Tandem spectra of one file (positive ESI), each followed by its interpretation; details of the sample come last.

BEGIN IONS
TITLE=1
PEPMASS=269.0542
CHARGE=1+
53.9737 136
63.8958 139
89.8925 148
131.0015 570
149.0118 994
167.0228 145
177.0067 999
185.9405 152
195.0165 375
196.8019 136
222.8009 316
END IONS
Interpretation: Likely metal adduct ion. Retention 0.6 min.

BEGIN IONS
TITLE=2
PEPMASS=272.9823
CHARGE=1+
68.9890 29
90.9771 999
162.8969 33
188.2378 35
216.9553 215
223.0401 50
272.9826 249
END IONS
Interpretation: Likely inorganic or metal-containing ion. Retention 0.8 min.

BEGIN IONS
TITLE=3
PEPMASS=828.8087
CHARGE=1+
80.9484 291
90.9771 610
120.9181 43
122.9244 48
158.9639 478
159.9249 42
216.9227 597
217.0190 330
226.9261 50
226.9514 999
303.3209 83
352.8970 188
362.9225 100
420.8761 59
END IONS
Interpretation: Probably not a sample metabolite as such: salt cluster ion, C11H11O22ClNa13+. Retention 0.9 min.

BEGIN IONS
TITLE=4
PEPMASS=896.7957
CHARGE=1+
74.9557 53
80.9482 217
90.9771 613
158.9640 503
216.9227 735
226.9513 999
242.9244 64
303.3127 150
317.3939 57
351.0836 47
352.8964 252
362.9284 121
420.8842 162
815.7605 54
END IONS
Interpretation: Probably not a sample metabolite as such: salt cluster ion, C12H12O24ClNa14+. Retention 0.9 min.

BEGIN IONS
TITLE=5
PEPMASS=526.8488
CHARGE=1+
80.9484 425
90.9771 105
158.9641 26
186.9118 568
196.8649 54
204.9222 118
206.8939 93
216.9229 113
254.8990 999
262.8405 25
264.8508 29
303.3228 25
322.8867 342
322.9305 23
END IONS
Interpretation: Likely inorganic or metal-containing ion. Retention 0.9 min.

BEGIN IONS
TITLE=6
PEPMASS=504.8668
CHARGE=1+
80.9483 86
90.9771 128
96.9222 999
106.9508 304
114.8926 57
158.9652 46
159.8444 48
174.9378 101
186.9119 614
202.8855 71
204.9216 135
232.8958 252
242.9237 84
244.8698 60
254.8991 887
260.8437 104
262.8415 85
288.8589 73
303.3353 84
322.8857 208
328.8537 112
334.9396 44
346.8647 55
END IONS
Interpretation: Likely inorganic or metal-containing ion. Retention 0.9 min.

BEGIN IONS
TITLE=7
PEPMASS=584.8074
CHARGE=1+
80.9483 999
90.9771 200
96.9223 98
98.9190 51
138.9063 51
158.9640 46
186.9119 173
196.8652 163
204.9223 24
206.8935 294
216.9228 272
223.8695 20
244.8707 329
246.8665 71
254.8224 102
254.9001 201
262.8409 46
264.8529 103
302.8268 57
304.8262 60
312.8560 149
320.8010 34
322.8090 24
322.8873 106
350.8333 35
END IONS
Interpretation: Likely inorganic or metal-containing ion. Retention 0.9 min.

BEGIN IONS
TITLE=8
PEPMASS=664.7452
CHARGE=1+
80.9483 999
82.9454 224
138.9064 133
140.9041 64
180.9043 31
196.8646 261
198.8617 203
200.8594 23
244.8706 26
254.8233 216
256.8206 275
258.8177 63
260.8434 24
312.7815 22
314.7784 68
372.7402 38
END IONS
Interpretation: Likely inorganic or metal-containing ion. Retention 0.9 min.

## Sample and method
Mass spectrometer: Q Exactive HF
Preparation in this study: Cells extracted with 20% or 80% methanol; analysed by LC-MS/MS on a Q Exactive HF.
Extract: 80% methanol
Run type: medium control
Medium: LB
Study: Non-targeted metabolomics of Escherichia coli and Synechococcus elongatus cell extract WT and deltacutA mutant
